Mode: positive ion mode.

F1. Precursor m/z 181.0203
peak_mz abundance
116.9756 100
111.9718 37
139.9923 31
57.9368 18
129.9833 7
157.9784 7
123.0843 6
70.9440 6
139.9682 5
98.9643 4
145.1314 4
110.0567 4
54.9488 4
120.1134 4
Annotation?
Reads as inorganic or metal-containing ion. Estimated probability 0.80. Retention time: 7.5 min.

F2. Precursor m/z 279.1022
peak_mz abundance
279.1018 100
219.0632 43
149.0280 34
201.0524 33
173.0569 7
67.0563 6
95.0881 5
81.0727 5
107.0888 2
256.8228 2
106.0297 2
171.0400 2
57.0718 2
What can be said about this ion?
Best ion formula, uncertain: C18H15O3+. A better scan would help confirm this. Much of the strong signal is not assigned to this ion. Retention time: 7.5 min.

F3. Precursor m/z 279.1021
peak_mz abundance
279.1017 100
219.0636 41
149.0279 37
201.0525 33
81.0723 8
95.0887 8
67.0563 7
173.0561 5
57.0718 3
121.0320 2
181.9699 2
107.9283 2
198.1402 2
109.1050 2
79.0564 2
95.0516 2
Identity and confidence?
Best ion formula, uncertain: C18H15O3+. A better scan would help confirm this. Much of the strong signal is not assigned to this ion. Retention time: 7.4 min.

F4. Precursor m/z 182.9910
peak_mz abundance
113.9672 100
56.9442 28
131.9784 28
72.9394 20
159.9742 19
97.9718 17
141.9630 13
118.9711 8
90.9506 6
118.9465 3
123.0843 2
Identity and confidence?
Reads as inorganic or metal-containing ion. Estimated probability 0.80. Retention time: 7.4 min.

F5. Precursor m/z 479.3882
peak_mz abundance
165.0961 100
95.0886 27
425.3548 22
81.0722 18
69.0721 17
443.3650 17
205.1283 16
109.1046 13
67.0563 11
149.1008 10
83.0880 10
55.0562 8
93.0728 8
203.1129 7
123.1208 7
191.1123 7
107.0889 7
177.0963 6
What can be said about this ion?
Precursor loses 2 H2O to 443.3650, 3 H2O to 425.3548. Formula: undetermined. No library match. Retention time: 7.6 min.

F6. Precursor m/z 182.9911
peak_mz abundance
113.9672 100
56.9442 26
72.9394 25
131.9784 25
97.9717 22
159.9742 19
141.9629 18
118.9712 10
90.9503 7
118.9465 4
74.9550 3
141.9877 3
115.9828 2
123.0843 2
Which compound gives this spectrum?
Reads as inorganic or metal-containing ion. Estimated probability 0.80. Retention time: 7.5 min.

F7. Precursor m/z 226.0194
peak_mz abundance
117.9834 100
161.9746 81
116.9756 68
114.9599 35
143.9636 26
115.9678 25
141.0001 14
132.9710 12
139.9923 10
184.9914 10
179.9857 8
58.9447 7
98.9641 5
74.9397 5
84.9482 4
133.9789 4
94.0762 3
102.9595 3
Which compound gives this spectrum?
Reads as inorganic or metal-containing ion. Estimated probability 0.80. Retention time: 7.6 min.

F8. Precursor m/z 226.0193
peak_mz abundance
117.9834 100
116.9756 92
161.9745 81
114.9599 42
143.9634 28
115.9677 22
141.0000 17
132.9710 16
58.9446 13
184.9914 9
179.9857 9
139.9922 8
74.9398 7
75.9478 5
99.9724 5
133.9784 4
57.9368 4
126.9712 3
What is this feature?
Reads as inorganic or metal-containing ion. Estimated probability 0.80. Retention time: 7.4 min.

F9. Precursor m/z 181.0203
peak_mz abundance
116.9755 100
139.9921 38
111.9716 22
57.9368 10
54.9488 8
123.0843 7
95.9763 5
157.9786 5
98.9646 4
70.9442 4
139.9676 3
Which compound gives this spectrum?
Reads as inorganic or metal-containing ion. Estimated probability 0.80. Retention time: 7.4 min.

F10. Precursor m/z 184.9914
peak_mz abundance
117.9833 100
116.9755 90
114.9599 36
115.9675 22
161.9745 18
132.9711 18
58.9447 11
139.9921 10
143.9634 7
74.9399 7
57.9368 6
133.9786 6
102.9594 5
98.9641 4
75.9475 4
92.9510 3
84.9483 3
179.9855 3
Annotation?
Reads as inorganic or metal-containing ion. Estimated probability 0.80. Retention time: 7.4 min.

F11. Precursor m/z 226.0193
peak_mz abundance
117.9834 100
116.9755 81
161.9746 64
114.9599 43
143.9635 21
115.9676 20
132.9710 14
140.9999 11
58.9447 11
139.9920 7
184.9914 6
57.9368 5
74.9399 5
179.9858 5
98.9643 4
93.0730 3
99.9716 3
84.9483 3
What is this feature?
Reads as inorganic or metal-containing ion. Estimated probability 0.80. Retention time: 7.5 min.

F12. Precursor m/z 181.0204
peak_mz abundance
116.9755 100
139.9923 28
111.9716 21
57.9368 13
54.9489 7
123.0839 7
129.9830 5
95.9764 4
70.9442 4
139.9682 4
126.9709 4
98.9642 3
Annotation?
Reads as inorganic or metal-containing ion. Estimated probability 0.80. Retention time: 7.6 min.

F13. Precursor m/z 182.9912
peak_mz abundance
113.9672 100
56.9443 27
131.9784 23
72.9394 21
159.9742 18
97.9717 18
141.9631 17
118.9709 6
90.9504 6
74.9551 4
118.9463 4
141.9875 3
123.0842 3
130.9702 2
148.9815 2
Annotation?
Reads as inorganic or metal-containing ion. Estimated probability 0.80. Retention time: 7.6 min.

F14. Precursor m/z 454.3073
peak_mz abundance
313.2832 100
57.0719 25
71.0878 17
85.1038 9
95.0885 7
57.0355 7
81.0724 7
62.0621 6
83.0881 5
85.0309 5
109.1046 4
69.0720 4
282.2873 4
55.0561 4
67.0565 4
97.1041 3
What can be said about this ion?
Candidate ion formulas, none certain: C27H40N3O3+ (21% of fragment height). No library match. Retention time: 7.6 min.

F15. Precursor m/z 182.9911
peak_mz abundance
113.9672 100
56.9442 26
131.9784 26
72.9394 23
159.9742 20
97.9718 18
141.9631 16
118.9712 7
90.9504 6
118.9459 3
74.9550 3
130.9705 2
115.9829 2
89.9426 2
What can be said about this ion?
Reads as inorganic or metal-containing ion. Estimated probability 0.80. Retention time: 7.5 min.

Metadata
Organism: Mus musculus
Instrument: Q Exactive
Study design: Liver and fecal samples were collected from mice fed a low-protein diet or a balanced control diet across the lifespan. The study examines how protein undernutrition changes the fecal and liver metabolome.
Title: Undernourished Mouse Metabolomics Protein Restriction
